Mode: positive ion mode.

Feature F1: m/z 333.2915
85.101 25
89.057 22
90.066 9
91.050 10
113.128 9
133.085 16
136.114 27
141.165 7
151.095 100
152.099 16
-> Low-mass fragments fit 141.165 C10H21+, 85.101 C6H13+. Retention time: 360 s.

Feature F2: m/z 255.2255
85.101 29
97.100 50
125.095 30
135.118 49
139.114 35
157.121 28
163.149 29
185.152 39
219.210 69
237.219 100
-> No annotation. Retention time: 432 s.

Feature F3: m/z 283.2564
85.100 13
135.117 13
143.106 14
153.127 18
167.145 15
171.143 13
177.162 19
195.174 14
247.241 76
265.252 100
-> Not annotated. Retention time: 467 s.

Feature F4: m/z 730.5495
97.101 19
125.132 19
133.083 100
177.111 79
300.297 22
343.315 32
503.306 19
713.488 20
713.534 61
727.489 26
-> Low-mass fragments fit 125.132 C9H17+, 97.101 C7H13+. Retention time: 454 s.

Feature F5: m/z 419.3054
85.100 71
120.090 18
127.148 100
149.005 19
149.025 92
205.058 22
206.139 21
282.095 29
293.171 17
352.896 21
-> Low-mass fragments fit 127.148 C9H19+, 85.100 C6H13+. Retention time: 529 s.

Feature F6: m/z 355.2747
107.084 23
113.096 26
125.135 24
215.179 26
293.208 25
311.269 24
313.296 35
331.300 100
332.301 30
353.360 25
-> No annotation. Retention time: 409 s.

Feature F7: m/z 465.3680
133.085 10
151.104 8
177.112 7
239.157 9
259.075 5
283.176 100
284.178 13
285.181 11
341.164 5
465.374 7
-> Formula candidates: C27H49N2O4+, score 0.29. Retention time: 418 s.

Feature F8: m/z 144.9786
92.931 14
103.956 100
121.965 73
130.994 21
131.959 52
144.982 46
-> Likely inorganic or metal-containing ion. Retention time: 522 s.

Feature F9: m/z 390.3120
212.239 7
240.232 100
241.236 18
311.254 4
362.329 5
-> Formula candidates: C23H40N3O2+, score 0.29. Retention time: 362 s.

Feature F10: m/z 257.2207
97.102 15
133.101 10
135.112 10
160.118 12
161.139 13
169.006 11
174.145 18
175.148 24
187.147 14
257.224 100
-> Low-mass fragments fit 97.102 C7H13+. Retention time: 422 s.

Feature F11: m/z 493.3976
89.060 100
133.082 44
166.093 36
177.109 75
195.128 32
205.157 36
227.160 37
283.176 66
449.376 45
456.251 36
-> Low-mass fragments fit 89.060 C4H9O2+. Often a marker: 89.060 (polyethylene glycol unit); isomers are possible. Retention time: 464 s.

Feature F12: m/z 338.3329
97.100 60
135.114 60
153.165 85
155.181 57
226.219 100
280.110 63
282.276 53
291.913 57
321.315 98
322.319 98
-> Low-mass fragments fit 97.100 C7H13+. Retention time: 507 s.

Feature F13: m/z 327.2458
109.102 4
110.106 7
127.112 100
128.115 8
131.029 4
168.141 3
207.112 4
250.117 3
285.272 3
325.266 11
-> Formula candidates: C18H35N2OS+, score 0.20. Retention time: 422 s.

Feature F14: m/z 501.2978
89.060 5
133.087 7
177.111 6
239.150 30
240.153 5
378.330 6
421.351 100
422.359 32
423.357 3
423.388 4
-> Ion formula probably C24H47NaO7P+. Another ion of the same compound would help confirm this. Retention time: 364 s.

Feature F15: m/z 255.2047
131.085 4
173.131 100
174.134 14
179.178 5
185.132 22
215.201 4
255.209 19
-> Formula candidates: C14H27N2O2+, score 0.23. Retention time: 393 s.

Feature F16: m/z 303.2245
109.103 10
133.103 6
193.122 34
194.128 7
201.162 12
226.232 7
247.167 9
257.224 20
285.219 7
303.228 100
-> Formula candidates: C15H31N2O4+, score 0.08. Retention time: 373 s.

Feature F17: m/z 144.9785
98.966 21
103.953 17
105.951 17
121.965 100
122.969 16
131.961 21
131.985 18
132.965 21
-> Likely inorganic or metal-containing ion. A better scan would help confirm this. Retention time: 528 s.

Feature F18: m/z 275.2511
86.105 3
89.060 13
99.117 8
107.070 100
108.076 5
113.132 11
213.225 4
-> Low-mass fragments fit 113.132 C8H17+, 99.117 C7H15+. Retention time: 405 s.

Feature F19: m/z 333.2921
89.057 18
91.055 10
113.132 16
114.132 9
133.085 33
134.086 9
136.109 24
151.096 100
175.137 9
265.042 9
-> Low-mass fragments fit 113.132 C8H17+. Retention time: 361 s.

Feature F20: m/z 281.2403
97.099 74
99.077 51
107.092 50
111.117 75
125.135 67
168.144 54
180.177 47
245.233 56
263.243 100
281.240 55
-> No confident match or formula. Retention time: 370 s.

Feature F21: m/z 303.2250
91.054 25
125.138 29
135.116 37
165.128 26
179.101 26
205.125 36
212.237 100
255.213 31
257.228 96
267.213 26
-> Ion formula probably C20H29O2+. The selected precursor is its M+2 isotope peak. Retention time: 363 s.

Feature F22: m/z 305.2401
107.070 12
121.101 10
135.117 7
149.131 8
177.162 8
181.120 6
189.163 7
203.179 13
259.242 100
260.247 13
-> Unassigned. Retention time: 447 s.

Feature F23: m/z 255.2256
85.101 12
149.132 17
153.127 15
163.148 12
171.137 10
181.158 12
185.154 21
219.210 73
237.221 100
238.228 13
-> No annotation. Retention time: 435 s.

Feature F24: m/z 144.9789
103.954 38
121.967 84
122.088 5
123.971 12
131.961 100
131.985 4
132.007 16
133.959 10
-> Likely inorganic or metal-containing ion. Retention time: 517 s.

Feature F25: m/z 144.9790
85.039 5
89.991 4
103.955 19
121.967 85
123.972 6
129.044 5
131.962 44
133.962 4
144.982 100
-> Likely inorganic or metal-containing ion. Retention time: 529 s.

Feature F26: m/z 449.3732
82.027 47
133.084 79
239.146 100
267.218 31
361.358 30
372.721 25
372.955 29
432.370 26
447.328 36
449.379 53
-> Ion formula probably C30H50NaO+. Another ion of the same compound would help confirm this. Some main peaks are unassigned, so the spectrum may be mixed. Retention time: 465 s.

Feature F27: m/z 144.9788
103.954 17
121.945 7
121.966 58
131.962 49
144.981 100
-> Likely inorganic or metal-containing ion. Retention time: 527 s.

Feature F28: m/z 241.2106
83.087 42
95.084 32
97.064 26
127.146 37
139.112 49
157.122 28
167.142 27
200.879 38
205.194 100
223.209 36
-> No annotation. Retention time: 412 s.

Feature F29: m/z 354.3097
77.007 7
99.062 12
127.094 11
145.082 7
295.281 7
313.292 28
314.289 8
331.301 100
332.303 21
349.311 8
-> No confident match or formula. Retention time: 483 s.

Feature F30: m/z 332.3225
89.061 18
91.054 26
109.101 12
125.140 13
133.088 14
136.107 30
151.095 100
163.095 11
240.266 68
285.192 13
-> Low-mass fragments fit 89.061 C4H9O2+. Often a marker: 89.061 (polyethylene glycol unit); isomers are possible. Retention time: 367 s.

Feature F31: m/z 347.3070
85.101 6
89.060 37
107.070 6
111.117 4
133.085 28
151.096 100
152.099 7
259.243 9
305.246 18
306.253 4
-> Low-mass fragments fit 89.060 C4H9O2+, 85.101 C6H13+. Often a marker: 89.060 (polyethylene glycol unit); isomers are possible. Retention time: 445 s.

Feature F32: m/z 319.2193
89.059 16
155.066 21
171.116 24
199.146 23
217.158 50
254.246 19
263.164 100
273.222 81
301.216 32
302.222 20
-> Ion formula probably C20H29O3+. The selected precursor is its M+2 isotope peak. Retention time: 363 s.

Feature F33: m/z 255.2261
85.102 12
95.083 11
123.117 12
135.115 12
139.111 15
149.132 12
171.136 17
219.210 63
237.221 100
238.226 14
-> Unknown. Retention time: 433 s.

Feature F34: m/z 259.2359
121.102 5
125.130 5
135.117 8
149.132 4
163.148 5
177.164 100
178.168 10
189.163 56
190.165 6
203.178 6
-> Low-mass fragments fit 125.130 C9H17+. Formula candidates: C14H31N2O2+, score 0.08. Retention time: 446 s.

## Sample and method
Sample origin: Homo sapiens
Acquired on: maXis
Preparation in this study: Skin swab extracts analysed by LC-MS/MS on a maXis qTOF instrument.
Sample: material: skin swab extract
Project: skin swabs
Accession: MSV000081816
